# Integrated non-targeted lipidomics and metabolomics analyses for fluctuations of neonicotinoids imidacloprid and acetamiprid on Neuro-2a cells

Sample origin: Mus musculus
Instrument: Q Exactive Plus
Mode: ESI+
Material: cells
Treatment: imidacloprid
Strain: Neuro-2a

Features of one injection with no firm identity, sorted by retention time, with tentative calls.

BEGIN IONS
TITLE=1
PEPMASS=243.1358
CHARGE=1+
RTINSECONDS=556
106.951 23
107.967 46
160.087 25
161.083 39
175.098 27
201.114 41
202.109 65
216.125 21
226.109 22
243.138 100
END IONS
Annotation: Precursor loses NH3 to 226.109, HCN to 216.125. Fragments with one fitting formula: 161.083 C8H9N4+. No formula scored well. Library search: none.

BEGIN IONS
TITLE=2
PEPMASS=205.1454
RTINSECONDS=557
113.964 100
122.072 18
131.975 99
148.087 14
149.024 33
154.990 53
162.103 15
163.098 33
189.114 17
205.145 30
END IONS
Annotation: Precursor loses C3H6 to 163.098. Fragments with one fitting formula: 162.103 C9H12N3+, 148.087 C8H10N3+, 122.072 C6H8N3+. No formula scored well. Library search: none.

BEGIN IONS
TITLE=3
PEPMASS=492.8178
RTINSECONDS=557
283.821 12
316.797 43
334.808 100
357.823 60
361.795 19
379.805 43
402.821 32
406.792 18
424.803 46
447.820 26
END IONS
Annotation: Reads as inorganic or metal-containing ion. Estimated probability 0.80.

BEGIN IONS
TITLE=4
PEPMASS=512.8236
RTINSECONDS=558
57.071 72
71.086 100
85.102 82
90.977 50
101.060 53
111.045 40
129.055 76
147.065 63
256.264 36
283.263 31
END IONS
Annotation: Fragments with one fitting formula: 129.055 C6H9O3+, 111.045 C6H7O2+, 101.060 C5H9O2+, 85.102 C6H13+, 71.086 C5H11+. No formula scored well. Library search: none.

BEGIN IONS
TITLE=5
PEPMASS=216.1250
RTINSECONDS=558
80.949 47
134.072 25 C7H8N3+ (loss of C4H6N2)
151.941 19
173.082 21 C9H9N4+ (loss of C2H5N)
174.077 18 C8H8N5+ (loss of C3H6)
174.102 18 C10H12N3+ (loss of CH2N2)
175.098 56 C9H11N4+ (loss of C2H3N)
176.093 21 C8H10N5+ (loss of C3H4)
177.101 19 C8H11N5+•
216.125 100 precursor
END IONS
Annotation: Best ion formula, uncertain: C11H14N5+. This spectrum alone may not be enough to confirm it. Estimated probability 0.81.

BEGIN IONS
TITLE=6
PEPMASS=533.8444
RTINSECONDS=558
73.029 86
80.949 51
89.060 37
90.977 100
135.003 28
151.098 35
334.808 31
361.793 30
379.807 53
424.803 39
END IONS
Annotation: Reads as inorganic or metal-containing ion. Estimated probability 0.80.

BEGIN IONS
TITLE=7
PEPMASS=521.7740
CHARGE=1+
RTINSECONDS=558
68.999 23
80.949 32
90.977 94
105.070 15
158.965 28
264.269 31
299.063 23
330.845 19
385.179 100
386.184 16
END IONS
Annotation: Fragments with one fitting formula: 105.070 C8H9+. No formula scored well. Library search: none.

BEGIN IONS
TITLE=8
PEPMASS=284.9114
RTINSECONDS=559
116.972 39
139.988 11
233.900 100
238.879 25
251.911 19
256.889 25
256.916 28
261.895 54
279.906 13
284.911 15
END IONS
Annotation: Reads as inorganic or metal-containing ion. This scan alone may not settle the call. Estimated probability 0.78.
